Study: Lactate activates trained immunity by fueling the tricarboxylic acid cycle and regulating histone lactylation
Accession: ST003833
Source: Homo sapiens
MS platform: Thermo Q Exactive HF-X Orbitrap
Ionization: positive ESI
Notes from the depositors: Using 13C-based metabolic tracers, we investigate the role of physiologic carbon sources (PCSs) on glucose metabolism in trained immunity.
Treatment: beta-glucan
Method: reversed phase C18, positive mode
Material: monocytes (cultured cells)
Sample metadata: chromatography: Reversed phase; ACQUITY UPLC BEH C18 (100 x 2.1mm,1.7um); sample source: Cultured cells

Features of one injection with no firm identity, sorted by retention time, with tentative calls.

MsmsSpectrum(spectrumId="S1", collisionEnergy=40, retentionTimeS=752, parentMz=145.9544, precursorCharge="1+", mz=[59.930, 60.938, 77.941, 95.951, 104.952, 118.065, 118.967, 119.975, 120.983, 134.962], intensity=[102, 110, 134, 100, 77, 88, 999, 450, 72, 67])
Reads as inorganic or metal-containing ion.

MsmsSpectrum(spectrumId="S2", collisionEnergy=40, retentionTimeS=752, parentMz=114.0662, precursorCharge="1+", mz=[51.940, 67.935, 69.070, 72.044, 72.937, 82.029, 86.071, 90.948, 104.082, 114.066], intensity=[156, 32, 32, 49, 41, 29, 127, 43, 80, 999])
Ion formula probably C4H8N3O+. This spectrum alone may not be enough to confirm it.

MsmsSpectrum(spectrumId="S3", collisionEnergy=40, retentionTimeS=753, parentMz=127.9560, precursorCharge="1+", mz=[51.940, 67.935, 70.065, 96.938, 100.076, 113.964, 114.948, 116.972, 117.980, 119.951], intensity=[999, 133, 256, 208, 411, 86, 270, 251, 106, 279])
Reads as inorganic or metal-containing ion. The spectrum may be mixed.

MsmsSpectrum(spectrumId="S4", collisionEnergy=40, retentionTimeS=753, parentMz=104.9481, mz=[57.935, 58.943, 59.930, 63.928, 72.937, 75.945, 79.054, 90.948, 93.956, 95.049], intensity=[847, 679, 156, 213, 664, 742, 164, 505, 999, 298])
Reads as inorganic or metal-containing ion. The spectrum may be mixed.

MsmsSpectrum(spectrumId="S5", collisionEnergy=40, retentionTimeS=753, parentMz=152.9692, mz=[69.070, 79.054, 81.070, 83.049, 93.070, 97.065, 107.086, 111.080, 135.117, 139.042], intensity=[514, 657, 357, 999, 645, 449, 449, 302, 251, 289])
Formula: undetermined. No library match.

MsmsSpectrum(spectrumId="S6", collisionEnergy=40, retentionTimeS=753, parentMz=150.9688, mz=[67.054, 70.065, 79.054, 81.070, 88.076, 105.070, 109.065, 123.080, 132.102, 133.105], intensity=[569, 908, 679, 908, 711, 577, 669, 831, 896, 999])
Reads as inorganic or metal-containing ion. A better scan would help confirm this.

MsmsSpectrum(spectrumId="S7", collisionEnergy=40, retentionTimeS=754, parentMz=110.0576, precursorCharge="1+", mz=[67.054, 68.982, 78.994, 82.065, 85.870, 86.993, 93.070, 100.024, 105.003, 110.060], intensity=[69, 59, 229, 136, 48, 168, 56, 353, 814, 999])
Formula: undetermined. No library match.

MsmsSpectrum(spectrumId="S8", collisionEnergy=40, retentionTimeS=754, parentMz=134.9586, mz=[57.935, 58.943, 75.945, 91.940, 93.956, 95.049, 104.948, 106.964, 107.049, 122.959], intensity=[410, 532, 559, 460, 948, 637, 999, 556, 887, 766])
Reads as inorganic or metal-containing ion.

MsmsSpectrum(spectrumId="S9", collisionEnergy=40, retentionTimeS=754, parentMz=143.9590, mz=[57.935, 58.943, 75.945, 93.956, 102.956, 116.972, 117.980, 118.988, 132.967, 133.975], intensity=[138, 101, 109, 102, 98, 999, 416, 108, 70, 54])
Reads as inorganic or metal-containing ion.

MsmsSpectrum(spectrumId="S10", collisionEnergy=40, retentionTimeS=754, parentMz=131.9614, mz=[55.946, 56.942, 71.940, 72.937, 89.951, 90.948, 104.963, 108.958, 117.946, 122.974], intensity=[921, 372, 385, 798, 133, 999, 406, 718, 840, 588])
Reads as inorganic or metal-containing ion.

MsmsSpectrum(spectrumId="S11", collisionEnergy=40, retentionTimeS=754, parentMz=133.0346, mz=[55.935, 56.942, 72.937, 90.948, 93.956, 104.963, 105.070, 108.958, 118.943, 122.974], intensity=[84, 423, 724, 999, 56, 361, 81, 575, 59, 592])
Reads as inorganic or metal-containing ion. The spectrum may be mixed.

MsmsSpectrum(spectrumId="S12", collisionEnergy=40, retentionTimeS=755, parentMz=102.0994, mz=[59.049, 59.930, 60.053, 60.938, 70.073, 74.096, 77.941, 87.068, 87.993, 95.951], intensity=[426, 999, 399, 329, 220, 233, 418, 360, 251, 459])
Mass differences fit C3H6 to 60.053. Formula: undetermined. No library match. The spectrum may be mixed.

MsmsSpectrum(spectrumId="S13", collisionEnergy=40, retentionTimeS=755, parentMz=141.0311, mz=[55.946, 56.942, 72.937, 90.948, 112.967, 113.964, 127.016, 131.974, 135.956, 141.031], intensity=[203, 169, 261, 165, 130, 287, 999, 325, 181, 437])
Likely Trimethyl phosphate, COP(=O)(OC)OC (C3H9O4P, [M+H]+). Some main peaks are unassigned, so the spectrum may be mixed. The spectrum may be mixed.

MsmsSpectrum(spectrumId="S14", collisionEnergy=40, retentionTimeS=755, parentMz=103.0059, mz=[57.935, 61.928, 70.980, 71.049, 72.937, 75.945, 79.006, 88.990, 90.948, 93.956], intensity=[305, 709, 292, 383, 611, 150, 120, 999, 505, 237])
Reads as inorganic or metal-containing ion. The spectrum may be mixed.

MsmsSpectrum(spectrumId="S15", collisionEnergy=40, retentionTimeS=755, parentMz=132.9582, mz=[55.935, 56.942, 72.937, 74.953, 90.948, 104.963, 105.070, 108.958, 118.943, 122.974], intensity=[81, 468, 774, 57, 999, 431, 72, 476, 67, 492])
Reads as inorganic or metal-containing ion.

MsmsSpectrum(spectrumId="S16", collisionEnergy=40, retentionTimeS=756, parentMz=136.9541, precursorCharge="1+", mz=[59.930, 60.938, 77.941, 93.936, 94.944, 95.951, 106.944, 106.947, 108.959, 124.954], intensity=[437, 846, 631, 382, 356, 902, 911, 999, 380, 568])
Reads as inorganic or metal-containing ion.

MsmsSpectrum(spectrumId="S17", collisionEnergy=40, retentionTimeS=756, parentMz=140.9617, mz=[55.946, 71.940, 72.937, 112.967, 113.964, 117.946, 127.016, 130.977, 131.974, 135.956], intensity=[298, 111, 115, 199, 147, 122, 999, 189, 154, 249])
Reads as inorganic or metal-containing ion.

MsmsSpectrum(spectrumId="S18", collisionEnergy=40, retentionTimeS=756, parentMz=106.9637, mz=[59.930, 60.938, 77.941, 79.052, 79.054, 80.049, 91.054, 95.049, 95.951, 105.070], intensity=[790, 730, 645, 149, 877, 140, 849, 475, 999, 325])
Formula: undetermined. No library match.

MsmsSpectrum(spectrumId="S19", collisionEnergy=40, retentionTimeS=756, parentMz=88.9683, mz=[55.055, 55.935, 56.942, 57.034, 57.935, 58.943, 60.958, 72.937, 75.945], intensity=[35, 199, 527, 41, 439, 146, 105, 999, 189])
Reads as inorganic or metal-containing ion. The spectrum may be mixed.

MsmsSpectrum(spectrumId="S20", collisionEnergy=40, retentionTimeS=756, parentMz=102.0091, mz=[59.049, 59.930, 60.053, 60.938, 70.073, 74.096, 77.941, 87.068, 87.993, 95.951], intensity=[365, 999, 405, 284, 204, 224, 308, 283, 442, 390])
Formula: undetermined. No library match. The spectrum may be mixed.

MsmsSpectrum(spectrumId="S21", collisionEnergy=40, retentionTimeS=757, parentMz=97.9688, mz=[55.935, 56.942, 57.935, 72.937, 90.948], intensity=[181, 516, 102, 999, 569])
Reads as inorganic or metal-containing ion.

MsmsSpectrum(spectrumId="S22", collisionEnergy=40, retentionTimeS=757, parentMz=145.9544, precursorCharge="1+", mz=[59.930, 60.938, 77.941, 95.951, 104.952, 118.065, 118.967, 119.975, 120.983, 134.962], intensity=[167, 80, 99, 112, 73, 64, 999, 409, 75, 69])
Reads as inorganic or metal-containing ion.

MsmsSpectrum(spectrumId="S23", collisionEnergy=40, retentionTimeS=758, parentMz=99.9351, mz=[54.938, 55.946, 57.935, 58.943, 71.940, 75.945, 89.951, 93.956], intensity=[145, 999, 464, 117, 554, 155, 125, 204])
Reads as inorganic or metal-containing ion. The spectrum may be mixed.

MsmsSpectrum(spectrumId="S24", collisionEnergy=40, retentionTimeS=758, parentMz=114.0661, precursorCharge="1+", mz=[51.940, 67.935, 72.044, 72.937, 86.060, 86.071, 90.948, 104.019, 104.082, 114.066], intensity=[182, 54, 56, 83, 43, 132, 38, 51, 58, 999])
Ion formula probably C4H8N3O+. This spectrum alone may not be enough to confirm it.

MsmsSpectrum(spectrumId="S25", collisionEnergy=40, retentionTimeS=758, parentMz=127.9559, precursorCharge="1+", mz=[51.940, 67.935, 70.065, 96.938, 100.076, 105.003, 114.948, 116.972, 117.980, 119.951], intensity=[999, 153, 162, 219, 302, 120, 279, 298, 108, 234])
Reads as inorganic or metal-containing ion. The spectrum may be mixed.

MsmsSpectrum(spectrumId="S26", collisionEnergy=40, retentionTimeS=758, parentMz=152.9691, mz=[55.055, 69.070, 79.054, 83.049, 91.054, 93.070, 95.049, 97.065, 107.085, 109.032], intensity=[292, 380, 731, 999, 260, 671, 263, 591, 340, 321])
Formula: undetermined. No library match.

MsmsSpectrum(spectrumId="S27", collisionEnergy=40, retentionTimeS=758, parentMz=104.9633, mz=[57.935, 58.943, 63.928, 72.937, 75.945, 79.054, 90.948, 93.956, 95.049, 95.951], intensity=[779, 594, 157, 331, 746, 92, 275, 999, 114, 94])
Reads as inorganic or metal-containing ion. The spectrum may be mixed.

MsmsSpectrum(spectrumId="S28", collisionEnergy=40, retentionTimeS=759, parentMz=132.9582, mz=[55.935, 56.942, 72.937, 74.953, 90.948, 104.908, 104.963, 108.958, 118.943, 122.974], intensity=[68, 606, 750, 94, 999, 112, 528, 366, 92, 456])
Reads as inorganic or metal-containing ion.

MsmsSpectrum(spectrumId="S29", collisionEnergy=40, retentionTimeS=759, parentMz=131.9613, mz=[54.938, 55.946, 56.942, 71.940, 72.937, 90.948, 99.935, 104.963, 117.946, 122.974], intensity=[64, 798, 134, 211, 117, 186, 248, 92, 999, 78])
Reads as inorganic or metal-containing ion.

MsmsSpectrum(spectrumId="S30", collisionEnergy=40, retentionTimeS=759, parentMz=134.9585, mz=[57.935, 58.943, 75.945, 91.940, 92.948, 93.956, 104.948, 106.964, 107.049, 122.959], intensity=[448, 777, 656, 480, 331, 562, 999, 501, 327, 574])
Reads as inorganic or metal-containing ion.

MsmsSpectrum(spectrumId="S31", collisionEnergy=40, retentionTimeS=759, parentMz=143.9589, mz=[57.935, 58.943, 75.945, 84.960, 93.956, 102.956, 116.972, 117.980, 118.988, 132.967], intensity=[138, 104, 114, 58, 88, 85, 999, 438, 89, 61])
Reads as inorganic or metal-containing ion.

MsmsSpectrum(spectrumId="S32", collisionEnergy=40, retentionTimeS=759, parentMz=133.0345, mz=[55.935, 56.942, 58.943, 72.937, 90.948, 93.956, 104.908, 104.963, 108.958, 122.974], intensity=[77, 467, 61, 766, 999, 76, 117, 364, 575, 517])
Reads as inorganic or metal-containing ion. The spectrum may be mixed.

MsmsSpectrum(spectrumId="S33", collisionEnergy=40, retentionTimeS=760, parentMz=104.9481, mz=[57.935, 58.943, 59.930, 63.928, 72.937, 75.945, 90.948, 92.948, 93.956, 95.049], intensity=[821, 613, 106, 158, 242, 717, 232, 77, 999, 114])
Reads as inorganic or metal-containing ion.

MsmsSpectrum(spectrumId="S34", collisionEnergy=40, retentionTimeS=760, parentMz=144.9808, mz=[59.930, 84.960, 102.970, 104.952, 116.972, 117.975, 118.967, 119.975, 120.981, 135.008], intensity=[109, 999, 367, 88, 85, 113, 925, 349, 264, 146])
Reads as inorganic or metal-containing ion.
